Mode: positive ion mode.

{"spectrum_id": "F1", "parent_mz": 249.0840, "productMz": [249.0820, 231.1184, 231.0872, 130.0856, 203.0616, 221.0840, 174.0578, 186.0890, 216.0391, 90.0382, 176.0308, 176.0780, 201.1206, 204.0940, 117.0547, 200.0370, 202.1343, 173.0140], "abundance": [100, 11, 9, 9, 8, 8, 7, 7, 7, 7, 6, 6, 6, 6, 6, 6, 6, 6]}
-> The ion is C10H14N2NaO4+. This ion alone may not settle the call. Retention time: 0.7 min.

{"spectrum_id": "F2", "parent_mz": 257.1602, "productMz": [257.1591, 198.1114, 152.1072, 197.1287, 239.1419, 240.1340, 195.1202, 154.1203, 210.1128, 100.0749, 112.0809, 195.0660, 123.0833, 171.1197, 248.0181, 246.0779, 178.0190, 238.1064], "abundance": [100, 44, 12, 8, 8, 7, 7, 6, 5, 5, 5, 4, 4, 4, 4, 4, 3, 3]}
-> Losses from the precursor: NH3 to 240.1340. Tentative formulas, best first: C11H21N4O3+ (36% of fragment height). The first would be C11H20N4O3 as [M+H]+. Assuming C11H21N4O3+: peaks explained: 240.1340 C11H18N3O3+, 198.1114 C10H16NO3+, 152.1072 C9H14NO+, 100.0749 C5H10NO+. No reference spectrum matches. Retention time: 0.8 min.

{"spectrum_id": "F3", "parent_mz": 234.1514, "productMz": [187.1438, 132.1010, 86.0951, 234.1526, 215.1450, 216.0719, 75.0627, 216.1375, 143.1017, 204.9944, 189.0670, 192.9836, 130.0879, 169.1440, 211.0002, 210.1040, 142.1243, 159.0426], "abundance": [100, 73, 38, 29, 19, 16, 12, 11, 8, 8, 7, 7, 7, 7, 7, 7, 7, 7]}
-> Small ions: 86.0951 C5H12N+. No confident formula. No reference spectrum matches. Retention time: 0.9 min.

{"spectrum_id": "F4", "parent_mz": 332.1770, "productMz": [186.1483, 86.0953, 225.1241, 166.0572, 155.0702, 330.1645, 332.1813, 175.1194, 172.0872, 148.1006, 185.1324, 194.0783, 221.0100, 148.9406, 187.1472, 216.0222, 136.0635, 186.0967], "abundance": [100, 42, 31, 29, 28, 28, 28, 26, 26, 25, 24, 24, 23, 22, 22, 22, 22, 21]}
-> Small ions: 86.0953 C5H12N+. No confident formula. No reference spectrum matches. Retention time: 0.9 min.

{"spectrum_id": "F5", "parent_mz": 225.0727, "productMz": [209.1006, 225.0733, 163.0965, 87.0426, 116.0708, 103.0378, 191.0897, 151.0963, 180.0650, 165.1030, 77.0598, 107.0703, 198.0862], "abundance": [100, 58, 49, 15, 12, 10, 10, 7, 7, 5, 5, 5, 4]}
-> Best ion formula, uncertain: C9H14NaO5+. This ion alone may not settle the call. Much of the strong signal is not assigned to this ion. Retention time: 1.0 min.

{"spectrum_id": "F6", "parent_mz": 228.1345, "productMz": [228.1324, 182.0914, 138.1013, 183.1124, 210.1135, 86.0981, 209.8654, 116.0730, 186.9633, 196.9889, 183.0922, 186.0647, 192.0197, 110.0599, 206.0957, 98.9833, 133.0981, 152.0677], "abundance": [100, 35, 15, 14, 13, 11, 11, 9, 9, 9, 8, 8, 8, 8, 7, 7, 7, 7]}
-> Losses from the precursor: CH3NO to 183.1124, C2H6O to 182.0914. Small ions: 138.1013 C7H12N3+, 110.0599 C6H8NO+. No confident formula. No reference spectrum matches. Retention time: 1.3 min.

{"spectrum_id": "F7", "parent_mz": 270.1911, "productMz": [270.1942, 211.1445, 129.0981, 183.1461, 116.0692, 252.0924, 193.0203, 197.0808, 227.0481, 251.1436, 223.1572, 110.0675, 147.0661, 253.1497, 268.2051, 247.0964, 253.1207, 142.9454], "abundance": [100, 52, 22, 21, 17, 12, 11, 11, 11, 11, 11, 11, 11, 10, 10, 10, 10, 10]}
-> No confident formula. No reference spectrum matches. Retention time: 1.6 min.

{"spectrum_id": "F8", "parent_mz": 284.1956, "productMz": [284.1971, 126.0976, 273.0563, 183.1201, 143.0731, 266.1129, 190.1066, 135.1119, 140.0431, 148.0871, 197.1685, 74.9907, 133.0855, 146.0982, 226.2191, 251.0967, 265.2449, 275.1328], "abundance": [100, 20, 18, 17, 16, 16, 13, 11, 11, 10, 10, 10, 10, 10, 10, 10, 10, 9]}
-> Best ion formula, uncertain: C14H26N3O3+. This scan alone may not settle the call. Retention time: 1.6 min.

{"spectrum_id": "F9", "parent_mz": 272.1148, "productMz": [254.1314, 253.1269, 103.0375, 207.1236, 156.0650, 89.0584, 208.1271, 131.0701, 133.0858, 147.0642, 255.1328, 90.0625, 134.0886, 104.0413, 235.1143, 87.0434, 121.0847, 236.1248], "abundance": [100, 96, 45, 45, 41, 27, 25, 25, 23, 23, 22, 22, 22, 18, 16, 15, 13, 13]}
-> Small ions: 133.0858 C6H13O3+, 121.0847 C5H13O3+, 89.0584 C4H9O2+, 87.0434 C4H7O2+. No confident formula. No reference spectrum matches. Retention time: 1.8 min.

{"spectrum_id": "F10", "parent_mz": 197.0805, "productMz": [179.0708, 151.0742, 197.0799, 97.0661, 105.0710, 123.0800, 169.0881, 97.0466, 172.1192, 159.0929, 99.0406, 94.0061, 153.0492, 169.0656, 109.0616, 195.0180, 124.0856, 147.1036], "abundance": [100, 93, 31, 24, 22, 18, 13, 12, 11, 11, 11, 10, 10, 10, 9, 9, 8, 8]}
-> The ion is C10H13O4+. Retention time: 1.9 min.

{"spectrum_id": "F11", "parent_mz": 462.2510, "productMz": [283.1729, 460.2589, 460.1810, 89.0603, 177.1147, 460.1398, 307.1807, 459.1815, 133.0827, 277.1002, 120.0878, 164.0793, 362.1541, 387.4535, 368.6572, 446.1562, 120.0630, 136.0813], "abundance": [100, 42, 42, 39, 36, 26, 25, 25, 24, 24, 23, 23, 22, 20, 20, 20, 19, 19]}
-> Best ion formula, uncertain: C18H40NO12+. This scan alone may not settle the call. Retention time: 2.1 min.

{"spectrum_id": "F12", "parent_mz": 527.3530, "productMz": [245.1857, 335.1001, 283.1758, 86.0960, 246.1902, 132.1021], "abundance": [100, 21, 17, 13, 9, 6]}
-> Small ions: 132.1021 C6H14NO2+, 86.0960 C5H12N+. No confident formula. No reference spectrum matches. Retention time: 2.2 min.

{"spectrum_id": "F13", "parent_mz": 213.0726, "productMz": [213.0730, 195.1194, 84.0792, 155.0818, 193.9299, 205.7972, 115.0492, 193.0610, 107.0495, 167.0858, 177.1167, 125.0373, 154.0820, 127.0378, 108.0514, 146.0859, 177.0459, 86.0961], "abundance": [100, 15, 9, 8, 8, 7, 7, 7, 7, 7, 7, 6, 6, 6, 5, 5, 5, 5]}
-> No confident formula. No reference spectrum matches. Retention time: 2.2 min.

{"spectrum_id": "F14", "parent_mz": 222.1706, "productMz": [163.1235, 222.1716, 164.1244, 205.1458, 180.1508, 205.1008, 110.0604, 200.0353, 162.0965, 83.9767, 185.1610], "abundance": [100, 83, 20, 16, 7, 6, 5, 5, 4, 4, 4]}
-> Best ion formula, uncertain: C11H20N5+. This spectrum alone may not be enough to confirm it. Retention time: 2.2 min.

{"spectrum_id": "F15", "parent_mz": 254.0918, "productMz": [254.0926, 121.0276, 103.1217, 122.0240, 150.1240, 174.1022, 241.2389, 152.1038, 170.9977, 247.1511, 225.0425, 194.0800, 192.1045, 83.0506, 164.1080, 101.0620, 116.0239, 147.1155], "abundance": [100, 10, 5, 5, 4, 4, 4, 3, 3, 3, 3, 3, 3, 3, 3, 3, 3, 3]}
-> Small ions: 147.1155 C11H15+, 103.1217 C5H15N2+. No confident formula. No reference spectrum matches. Retention time: 2.6 min.

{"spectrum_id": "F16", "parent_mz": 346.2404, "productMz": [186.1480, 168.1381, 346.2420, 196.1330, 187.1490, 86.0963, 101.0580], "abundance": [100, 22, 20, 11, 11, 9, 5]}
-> Likely formula C17H32N2O5 ([M+H]+, ion C17H33N2O5+). The selected precursor is its M+1 isotope peak. Retention time: 2.7 min.

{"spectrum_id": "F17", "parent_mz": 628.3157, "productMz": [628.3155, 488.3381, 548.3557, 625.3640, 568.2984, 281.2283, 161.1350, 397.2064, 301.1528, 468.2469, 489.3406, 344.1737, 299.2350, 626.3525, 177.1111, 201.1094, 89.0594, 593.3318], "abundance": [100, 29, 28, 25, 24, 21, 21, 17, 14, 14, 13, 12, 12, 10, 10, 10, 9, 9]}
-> Losses from the precursor: SO3 to 548.3557. Small ions: 89.0594 C4H9O2+. No confident formula. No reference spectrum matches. Retention time: 3.7 min.

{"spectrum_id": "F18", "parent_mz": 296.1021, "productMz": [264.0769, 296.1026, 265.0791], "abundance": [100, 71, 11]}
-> Tentative formulas, best first: C16H14N3O3+ (34% of fragment height). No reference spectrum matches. Retention time: 3.7 min.

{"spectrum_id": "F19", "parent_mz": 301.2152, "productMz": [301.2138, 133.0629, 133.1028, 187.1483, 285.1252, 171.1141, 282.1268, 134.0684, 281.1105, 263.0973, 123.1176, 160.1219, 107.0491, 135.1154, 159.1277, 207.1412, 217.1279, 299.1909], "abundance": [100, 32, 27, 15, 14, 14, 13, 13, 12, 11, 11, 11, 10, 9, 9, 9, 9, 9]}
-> Small ions: 135.1154 C10H15+, 107.0491 C7H7O+. No confident formula. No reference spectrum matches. Retention time: 4.0 min.

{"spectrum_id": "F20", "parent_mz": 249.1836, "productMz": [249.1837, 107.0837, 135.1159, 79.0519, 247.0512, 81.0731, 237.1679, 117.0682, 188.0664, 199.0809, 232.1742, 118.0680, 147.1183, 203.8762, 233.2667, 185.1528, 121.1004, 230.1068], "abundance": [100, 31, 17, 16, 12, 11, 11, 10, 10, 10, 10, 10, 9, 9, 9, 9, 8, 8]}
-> The ion is C16H25O2+. This scan alone may not settle the call. Retention time: 4.2 min.

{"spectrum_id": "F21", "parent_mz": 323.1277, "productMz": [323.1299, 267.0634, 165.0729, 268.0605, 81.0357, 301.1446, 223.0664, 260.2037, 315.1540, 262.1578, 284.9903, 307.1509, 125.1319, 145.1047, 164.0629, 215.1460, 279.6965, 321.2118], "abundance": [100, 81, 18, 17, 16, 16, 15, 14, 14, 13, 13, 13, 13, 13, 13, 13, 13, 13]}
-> Losses from the precursor: C4H8 to 267.0634. Small ions: 125.1319 C9H17+. No confident formula. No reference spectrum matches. Retention time: 4.3 min.

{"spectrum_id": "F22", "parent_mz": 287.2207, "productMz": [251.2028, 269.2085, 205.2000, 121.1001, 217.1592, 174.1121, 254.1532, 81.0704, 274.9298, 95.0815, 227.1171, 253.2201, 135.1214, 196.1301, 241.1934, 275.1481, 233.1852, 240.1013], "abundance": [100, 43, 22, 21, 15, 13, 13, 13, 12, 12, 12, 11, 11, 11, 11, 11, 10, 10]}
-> The ion is C16H31O4+. Retention time: 4.4 min.

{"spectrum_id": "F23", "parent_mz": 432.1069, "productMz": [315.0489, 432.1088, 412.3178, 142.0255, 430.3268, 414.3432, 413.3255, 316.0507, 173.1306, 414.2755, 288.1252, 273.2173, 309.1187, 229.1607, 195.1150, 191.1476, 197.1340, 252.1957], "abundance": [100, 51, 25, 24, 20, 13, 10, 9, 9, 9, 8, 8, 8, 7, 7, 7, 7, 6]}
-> Tentative formulas, best first: C16H22N3O9S+ (50% of fragment height). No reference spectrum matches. Retention time: 4.4 min.

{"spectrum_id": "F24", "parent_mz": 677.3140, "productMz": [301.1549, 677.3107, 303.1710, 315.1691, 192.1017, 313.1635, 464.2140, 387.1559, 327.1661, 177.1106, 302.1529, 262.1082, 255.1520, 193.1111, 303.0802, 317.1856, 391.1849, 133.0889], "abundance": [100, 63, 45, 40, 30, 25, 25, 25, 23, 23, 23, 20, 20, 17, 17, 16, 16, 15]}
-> No confident formula. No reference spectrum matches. Retention time: 4.4 min.

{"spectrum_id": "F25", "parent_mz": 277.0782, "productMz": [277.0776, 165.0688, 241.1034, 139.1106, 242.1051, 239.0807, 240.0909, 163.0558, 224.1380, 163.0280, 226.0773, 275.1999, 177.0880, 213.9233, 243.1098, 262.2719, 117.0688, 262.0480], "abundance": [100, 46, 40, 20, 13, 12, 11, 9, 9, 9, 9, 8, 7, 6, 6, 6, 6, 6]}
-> Best ion formula, uncertain: C19H14Cl+. Retention time: 4.4 min.

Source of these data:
Sample origin: Homo sapiens
Acquired on: maXis
Study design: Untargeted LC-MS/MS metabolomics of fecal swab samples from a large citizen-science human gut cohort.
Material: feces
Extract: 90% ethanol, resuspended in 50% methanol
Clinical group: healthy
Data set: AmericanGut3K dataset
Repository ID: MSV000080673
